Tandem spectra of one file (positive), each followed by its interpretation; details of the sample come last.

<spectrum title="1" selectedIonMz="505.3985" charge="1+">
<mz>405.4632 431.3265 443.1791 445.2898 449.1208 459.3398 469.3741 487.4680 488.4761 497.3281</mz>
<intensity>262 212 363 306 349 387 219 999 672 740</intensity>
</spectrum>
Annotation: Tentative composition C30H53N2O4+. This scan alone may not settle the call. Some main peaks are unassigned, so the spectrum may be mixed. Elutes at 15.8 min.

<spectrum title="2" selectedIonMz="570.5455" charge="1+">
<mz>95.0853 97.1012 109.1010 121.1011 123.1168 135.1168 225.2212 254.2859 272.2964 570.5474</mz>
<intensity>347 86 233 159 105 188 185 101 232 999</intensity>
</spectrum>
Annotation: Low-mass fragments fit 135.1168 C10H15+, 109.1010 C8H13+, 95.0853 C7H11+. Formula: undetermined. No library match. Elutes at 16.0 min.

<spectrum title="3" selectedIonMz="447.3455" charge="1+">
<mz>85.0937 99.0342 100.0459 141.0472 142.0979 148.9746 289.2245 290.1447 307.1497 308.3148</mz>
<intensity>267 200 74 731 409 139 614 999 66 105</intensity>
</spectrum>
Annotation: Tentative composition C28H47O4+. This scan alone may not settle the call. Some main peaks are unassigned, so the spectrum may be mixed. Elutes at 16.0 min.

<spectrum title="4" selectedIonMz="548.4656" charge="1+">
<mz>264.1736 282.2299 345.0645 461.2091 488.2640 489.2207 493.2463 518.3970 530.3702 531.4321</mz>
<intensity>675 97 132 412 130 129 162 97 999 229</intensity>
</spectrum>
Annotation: Tentative composition C34H62NO4+. Some main peaks are unassigned, so the spectrum may be mixed. Elutes at 16.1 min.

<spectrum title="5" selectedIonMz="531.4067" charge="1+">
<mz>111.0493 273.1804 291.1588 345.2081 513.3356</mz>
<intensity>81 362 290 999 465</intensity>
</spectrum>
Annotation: Tentative composition C30H59O5S+. This scan alone may not settle the call. Elutes at 16.6 min.

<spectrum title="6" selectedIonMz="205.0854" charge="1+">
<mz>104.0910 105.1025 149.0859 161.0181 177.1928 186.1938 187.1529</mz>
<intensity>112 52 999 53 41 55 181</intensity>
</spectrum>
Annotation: The ion is C12H13O3+. May be an in-source fragment. Some main peaks are unassigned, so the spectrum may be mixed. Elutes at 16.6 min.

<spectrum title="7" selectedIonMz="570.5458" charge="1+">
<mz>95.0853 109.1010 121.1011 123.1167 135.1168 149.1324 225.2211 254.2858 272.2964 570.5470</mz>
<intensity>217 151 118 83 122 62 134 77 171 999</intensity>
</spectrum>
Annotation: Low-mass fragments fit 135.1168 C10H15+, 109.1010 C8H13+, 95.0853 C7H11+. Formula: undetermined. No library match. Elutes at 16.7 min.

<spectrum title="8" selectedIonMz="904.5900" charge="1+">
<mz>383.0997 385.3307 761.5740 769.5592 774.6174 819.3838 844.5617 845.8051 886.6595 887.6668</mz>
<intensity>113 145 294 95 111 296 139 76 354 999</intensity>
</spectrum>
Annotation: Tentative composition C47H87NO13P+. Elutes at 17.0 min.

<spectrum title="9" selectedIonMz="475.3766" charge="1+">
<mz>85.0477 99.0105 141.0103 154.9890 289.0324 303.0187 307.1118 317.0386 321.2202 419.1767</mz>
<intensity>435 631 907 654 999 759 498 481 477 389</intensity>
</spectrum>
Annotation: Tentative composition C30H51O4+. This scan alone may not settle the call. Some main peaks are unassigned, so the spectrum may be mixed. Elutes at 17.1 min.

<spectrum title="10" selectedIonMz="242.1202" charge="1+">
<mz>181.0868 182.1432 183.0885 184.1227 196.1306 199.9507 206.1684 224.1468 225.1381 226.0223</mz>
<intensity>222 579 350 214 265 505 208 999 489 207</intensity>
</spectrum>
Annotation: Formula: undetermined. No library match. Elutes at 17.8 min.

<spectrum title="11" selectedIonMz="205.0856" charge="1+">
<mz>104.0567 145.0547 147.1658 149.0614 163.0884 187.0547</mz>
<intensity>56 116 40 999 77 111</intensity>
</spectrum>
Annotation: Tentative composition C12H13O3+. This scan alone may not settle the call. Some main peaks are unassigned, so the spectrum may be mixed. Elutes at 17.9 min.

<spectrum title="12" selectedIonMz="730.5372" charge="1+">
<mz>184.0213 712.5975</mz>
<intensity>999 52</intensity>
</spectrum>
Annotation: Tentative composition C40H77NO8P+. Elutes at 18.0 min.

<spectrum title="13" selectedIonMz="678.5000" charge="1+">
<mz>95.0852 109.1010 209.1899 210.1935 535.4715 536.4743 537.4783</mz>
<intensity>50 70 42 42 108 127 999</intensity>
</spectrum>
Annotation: Low-mass fragments fit 109.1010 C8H13+, 95.0852 C7H11+. Formula: undetermined. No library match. Elutes at 18.1 min.

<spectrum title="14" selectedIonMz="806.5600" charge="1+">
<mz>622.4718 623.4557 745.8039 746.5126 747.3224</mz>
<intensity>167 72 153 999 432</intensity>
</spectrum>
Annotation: Tentative composition C44H80NNaO8P+. The selected precursor is its M+2 isotope peak. Elutes at 18.7 min.

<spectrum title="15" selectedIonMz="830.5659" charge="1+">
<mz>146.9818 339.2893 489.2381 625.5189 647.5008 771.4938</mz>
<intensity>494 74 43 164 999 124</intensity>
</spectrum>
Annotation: Precursor loses C3H9N to 771.4938. Likely formula C46H82NO8P ([M+Na]+, ion C46H82NNaO8P+). Class: Glycerophospholipids. Estimated probability 0.78. Elutes at 18.9 min.

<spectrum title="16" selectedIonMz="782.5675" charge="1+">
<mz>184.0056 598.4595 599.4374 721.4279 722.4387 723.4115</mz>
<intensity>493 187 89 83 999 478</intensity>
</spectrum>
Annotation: The ion is C42H82NNaO8P+. Another ion of the same compound would help confirm this. Some main peaks are unassigned, so the spectrum may be mixed. Elutes at 18.9 min.

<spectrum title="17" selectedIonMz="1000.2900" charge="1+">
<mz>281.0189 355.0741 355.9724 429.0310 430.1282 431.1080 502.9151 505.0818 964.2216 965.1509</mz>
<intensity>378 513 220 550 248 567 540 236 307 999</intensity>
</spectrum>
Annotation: Reads as siloxane background ion. This scan alone may not settle the call. Estimated probability 0.93. Elutes at 19.0 min.

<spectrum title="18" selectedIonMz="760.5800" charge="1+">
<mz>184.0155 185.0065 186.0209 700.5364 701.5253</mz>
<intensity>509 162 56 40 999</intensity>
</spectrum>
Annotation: Tentative composition C42H83NO8P+. This scan alone may not settle the call. Some main peaks are unassigned, so the spectrum may be mixed. Elutes at 19.1 min.

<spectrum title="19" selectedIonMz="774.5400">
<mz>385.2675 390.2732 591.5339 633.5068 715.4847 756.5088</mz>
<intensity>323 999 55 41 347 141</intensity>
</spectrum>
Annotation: Tentative composition C45H77NO7P+. Elutes at 19.7 min.

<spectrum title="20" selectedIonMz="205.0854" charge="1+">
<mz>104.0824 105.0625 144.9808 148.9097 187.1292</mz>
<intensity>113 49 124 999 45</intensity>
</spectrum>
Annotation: Tentative composition C12H13O3+. This scan alone may not settle the call. Some main peaks are unassigned, so the spectrum may be mixed. Elutes at 20.0 min.

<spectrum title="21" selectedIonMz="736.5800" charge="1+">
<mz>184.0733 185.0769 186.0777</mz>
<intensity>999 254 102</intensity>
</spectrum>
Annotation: Tentatively the lipid PC O-32:0;O (C40H82NO8P, [M+H]+). Estimated probability 0.83. Elutes at 20.2 min.

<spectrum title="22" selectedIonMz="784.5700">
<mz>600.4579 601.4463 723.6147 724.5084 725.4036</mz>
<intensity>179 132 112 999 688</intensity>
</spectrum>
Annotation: Tentative composition C42H82NNaO8P+. The selected precursor is its M+2 isotope peak. Elutes at 20.5 min.

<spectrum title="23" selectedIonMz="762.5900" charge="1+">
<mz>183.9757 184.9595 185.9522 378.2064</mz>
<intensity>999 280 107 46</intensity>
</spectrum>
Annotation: Tentative composition C42H83NO8P+. The selected precursor is its M+2 isotope peak. Estimated probability 0.54. Elutes at 20.8 min.

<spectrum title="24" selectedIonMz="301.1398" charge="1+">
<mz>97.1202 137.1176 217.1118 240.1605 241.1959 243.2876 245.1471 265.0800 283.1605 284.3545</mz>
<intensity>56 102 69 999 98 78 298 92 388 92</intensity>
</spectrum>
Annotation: The ion is C16H22NaO4+. Another ion of the same compound would help confirm this. Elutes at 20.9 min.

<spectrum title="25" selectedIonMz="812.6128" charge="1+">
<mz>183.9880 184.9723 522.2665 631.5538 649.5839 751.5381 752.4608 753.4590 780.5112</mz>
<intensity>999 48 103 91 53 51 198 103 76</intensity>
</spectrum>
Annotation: Tentative composition C46H87NO8P+. This scan alone may not settle the call. Elutes at 20.9 min.

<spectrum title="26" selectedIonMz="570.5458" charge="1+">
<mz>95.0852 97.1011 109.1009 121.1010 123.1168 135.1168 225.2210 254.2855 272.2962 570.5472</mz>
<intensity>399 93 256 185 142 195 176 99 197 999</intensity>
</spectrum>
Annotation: Low-mass fragments fit 135.1168 C10H15+, 109.1009 C8H13+, 95.0852 C7H11+. Formula: undetermined. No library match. Elutes at 20.9 min.

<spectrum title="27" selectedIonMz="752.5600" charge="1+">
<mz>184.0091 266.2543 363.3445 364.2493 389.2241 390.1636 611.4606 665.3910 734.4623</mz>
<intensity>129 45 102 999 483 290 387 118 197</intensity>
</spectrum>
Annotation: Tentative composition C43H79NO7P+. This scan alone may not settle the call. Estimated probability 0.79. Elutes at 21.1 min.

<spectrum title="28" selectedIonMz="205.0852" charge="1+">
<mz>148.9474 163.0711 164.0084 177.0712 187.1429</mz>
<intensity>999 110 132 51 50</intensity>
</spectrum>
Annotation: Tentative composition C12H13O3+. This scan alone may not settle the call. Some main peaks are unassigned, so the spectrum may be mixed. Elutes at 21.3 min.

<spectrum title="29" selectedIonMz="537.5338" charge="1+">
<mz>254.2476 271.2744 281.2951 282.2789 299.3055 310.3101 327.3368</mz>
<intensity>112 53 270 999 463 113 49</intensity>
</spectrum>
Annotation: Tentatively N-[2-(hexadecanoylamino)ethyl]hexadecanamide, CCCCCCCCCCCCCCCC(=O)NCCNC(=O)CCCCCCCCCCCCCCC or a related isomer (C34H68N2O2, [M+H]+). Class: Fatty Acyls. Estimated probability 0.57. Elutes at 21.4 min.
Ranked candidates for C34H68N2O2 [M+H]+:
- N-[2-(hexadecanoylamino)ethyl]hexadecanamide, CCCCCCCCCCCCCCCC(=O)NCCNC(=O)CCCCCCCCCCCCCCC (0.57)
- CCCCCCCCCCCCCCCCCC(=O)NCCNC(=O)CCCCCCCCCCCCC (in silico) (0.04)
- something else (0.39)

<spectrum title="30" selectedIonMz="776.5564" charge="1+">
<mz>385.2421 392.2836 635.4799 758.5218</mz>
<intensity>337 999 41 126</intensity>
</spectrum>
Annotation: Tentative composition C45H79NO7P+. Estimated probability 0.51. Elutes at 21.5 min.

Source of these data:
Species: Homo sapiens
Acquired on: LTQ Velos ETD
Material: cerebrospinal fluid
Method: LC-MS/MS lipidomics, positive mode
Clinical group: undiagnosed disease patient or relative
Title: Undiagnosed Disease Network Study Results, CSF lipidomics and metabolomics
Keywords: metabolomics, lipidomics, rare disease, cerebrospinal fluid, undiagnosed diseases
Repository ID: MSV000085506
